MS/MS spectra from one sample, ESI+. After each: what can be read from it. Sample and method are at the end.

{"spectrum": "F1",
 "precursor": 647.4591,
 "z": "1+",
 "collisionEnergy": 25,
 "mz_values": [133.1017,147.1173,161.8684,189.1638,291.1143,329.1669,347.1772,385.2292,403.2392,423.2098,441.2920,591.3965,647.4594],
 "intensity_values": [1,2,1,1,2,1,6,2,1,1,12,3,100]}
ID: The ion is C42H64O3P+. RT 767 s.

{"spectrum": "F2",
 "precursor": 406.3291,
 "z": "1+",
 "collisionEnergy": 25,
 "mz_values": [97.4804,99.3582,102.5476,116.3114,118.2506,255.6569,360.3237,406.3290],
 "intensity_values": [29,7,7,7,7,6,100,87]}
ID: Ion formula probably C23H45NNaO3+. A better scan would help confirm this. RT 764 s.

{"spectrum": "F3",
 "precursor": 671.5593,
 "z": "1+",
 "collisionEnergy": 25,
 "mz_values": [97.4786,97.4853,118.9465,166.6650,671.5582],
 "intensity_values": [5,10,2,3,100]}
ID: The ion is C41H76NaO5+. A better scan would help confirm this. RT 766 s.

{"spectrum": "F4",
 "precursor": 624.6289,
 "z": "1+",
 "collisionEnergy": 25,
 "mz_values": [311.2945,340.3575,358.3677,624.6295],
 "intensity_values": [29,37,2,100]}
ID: Ion formula probably C40H82NO3+. A better scan would help confirm this. RT 763 s.

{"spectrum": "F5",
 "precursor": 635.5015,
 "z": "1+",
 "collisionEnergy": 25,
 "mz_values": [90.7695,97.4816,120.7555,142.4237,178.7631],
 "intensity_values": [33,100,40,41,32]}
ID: Ion formula probably C37H72KO5+. This ion alone may not settle the call. Much of the strong signal is not assigned to this ion. RT 767 s.

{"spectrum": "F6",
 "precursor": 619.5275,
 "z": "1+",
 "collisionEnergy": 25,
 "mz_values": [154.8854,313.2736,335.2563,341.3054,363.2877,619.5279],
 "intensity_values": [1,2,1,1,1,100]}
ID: The ion is C37H72NaO5+. RT 765 s.

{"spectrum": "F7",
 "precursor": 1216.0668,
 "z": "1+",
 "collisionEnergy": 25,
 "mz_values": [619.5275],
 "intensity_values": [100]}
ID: The ion is C74H144NaO10+. This ion alone may not settle the call. Much of the strong signal is not assigned to this ion. RT 764 s.

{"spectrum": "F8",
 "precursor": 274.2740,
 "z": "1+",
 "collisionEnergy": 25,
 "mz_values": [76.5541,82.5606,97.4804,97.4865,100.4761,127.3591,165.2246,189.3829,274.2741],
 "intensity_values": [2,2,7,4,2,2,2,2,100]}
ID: Ion formula probably C16H36NO2+. A better scan would help confirm this. RT 765 s.

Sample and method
Organism: Homo sapiens
MS platform: Thermo Q Exactive Orbitrap
Sample: blank or medium control
Method: positive ion mode
Genotype: control shRNA (shNC)
Medium: DMEM with 10% fetal bovine serum
Strain: RCC4
Material: renal cancer cells
Extract: methanol-chloroform lipid extraction
Dataset: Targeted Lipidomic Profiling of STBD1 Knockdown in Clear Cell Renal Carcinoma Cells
